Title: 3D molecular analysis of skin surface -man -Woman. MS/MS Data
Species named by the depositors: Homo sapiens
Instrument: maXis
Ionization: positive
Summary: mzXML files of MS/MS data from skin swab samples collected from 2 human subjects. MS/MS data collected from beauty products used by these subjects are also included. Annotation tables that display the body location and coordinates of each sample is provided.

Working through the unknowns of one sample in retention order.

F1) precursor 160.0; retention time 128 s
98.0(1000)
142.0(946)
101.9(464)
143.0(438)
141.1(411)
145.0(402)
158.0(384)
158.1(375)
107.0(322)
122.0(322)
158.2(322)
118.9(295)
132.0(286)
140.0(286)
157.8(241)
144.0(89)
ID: Likely inorganic or metal-containing ion. Confidence 0.65.

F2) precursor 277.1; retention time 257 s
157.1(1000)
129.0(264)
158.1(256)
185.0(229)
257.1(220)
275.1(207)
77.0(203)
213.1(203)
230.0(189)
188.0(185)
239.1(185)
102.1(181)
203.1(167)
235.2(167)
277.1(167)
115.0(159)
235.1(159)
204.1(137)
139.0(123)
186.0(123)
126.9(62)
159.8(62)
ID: Likely Triethyl citrate, CCOC(=O)CC(O)(CC(=O)OCC)C(=O)OCC (C12H20O7, [M+H]+).

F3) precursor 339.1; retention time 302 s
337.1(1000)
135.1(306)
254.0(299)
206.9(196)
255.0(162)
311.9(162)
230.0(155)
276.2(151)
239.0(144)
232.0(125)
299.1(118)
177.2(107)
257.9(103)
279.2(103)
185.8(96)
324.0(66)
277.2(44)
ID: Best ion formula, uncertain: C17H16NaO6+.

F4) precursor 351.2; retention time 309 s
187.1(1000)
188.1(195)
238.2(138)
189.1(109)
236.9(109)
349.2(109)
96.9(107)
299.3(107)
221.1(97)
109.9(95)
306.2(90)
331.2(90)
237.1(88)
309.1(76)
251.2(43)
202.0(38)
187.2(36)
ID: Best ion formula, uncertain: C19H36KO3+. This ion alone may not settle the call.

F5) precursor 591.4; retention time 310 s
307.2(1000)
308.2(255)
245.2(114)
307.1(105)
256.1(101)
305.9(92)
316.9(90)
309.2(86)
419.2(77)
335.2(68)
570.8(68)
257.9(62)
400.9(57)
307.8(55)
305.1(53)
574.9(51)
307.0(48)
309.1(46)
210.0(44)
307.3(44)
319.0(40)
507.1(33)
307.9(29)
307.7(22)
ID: Best ion formula, uncertain: C32H56NaO8+. Confidence 0.57.

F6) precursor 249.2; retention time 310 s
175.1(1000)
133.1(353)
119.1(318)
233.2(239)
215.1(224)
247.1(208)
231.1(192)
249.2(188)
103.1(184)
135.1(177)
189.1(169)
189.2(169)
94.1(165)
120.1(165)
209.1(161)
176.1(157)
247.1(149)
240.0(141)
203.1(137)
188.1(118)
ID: Best ion formula, uncertain: C16H25O2+.

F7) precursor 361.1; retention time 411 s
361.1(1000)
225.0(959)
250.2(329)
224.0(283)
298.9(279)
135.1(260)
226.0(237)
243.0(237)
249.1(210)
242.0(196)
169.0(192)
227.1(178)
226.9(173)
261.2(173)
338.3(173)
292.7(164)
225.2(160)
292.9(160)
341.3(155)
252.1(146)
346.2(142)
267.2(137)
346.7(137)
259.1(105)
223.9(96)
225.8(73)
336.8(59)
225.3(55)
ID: Best ion formula, uncertain: C21H22NaO4+.

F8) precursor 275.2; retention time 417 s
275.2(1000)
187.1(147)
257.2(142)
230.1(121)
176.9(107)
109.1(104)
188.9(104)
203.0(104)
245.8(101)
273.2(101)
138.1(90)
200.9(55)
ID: Best ion formula, uncertain: C16H28NaO2+. This ion alone may not settle the call.
